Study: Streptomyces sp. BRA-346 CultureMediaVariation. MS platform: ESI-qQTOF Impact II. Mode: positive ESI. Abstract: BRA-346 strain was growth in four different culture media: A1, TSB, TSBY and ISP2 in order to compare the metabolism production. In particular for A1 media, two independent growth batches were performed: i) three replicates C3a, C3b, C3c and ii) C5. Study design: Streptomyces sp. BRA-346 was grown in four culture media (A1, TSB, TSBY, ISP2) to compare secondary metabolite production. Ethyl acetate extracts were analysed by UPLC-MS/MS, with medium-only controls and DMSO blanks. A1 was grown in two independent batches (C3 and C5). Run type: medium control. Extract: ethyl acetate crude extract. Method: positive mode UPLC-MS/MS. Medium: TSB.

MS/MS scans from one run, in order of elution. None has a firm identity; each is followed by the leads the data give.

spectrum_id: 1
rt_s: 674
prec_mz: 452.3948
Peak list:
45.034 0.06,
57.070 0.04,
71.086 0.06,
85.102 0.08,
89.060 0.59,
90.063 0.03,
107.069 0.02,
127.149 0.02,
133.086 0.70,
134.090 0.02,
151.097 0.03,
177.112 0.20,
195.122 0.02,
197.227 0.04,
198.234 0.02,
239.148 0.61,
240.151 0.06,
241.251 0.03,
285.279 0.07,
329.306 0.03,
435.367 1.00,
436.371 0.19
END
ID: [M+NH4]+ of C24H50O6; a weak lead is CCCCCCCCCCCCCCOCCOCCOCCOCCOCCO or something close to it. Likely class: Organooxygen compounds. (p = 0.53).
Ranked candidates for C24H50O6 [M+NH4]+: CCCCCCCCCCCCCCOCCOCCOCCOCCOCCO, p=53% | none of these, p=47%
Peaks: 45.034: C2H5O+ | 57.070: C4H9+ | 71.086: C5H11+ | 85.102: C6H13+ | 197.227: C14H29+ | 239.148: C10H23O6+ | 435.367: C24H51O6+

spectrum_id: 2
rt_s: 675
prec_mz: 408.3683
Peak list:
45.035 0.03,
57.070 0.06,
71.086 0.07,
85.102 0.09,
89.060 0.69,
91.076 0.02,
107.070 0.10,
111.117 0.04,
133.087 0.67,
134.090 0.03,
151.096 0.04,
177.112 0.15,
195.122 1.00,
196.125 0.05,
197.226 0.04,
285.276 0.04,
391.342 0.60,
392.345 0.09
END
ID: [M+NH4]+ of C22H46O5; a weak lead is 2-[2-[2-(2-tetradecoxyethoxy)ethoxy]ethoxy]ethanol, CCCCCCCCCCCCCCOCCOCCOCCOCCO or something close to it. (p = 0.68).
Ranked candidates for C22H46O5 [M+NH4]+: 2-[2-[2-(2-tetradecoxyethoxy)ethoxy]ethoxy]ethanol, CCCCCCCCCCCCCCOCCOCCOCCOCCO, p=68% | none of these, p=32%
Peaks: 57.070: C4H9+ | 71.086: C5H11+ | 85.102: C6H13+ | 107.070: C4H11O3+ | 151.096: C6H15O4+ | 195.122: C8H19O5+ | 391.342: C22H47O5+

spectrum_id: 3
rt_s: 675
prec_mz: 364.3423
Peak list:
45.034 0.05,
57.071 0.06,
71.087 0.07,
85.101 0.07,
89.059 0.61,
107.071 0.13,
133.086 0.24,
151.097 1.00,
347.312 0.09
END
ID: [M+NH4]+ of C20H42O4; a weak lead is 2-[2-(2-tetradecoxyethoxy)ethoxy]ethanol, CCCCCCCCCCCCCCOCCOCCOCCO or something close to it. (p = 0.60).
Ranked candidates for C20H42O4 [M+NH4]+: 2-[2-(2-tetradecoxyethoxy)ethoxy]ethanol, CCCCCCCCCCCCCCOCCOCCOCCO, p=60% | none of these, p=40%
Peaks: 45.034: C2H5O+ | 85.101: C6H13+ | 107.071: C4H11O3+ | 151.097: C6H15O4+

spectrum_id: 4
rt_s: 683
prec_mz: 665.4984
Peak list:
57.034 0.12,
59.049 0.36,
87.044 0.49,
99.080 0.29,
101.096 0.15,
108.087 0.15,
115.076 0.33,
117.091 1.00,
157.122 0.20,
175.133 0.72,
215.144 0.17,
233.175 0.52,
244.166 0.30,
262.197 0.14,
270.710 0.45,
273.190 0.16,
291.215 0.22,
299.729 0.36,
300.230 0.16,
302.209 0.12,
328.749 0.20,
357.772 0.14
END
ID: By mass alone: 117.091 C6H13O2+, 115.076 C6H11O2+, 101.096 C6H13O+, 99.080 C6H11O+, 87.044 C4H7O2+, 59.049 C3H7O+, 57.034 C3H5O+.

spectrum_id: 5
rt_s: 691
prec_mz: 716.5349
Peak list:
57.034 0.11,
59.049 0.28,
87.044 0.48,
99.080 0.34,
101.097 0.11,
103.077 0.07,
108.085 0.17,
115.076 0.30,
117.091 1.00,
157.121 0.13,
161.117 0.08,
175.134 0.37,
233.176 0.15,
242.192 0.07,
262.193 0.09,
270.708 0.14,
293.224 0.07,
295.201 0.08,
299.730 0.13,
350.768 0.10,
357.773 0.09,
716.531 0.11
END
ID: By mass alone: 161.117 C8H17O3+, 117.091 C6H13O2+, 101.097 C6H13O+, 87.044 C4H7O2+, 59.049 C3H7O+.

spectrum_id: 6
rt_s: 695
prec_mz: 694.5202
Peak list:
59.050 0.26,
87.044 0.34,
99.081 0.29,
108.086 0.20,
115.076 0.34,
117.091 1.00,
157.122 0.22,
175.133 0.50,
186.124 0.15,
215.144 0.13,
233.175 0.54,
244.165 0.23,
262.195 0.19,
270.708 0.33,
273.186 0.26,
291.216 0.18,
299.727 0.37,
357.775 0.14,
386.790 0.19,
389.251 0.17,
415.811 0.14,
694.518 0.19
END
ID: By mass alone: 157.122 C9H17O2+, 117.091 C6H13O2+, 115.076 C6H11O2+, 99.081 C6H11O+, 87.044 C4H7O2+, 59.050 C3H7O+.

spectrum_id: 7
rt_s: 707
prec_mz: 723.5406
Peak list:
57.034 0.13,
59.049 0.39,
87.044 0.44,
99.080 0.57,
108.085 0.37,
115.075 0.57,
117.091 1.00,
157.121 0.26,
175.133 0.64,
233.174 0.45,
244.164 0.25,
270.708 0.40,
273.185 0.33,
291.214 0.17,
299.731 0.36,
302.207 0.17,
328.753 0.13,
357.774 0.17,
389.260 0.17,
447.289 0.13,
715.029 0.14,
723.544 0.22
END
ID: By mass alone: 117.091 C6H13O2+, 99.080 C6H11O+, 87.044 C4H7O2+, 59.049 C3H7O+, 57.034 C3H5O+.

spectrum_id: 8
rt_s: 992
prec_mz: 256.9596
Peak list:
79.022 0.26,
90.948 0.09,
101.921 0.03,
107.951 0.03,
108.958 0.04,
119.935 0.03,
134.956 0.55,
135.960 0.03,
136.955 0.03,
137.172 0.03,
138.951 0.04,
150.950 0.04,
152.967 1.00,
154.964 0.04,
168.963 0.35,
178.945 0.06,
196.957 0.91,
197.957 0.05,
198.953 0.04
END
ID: Likely inorganic or metal-containing ion. (p = 0.80)
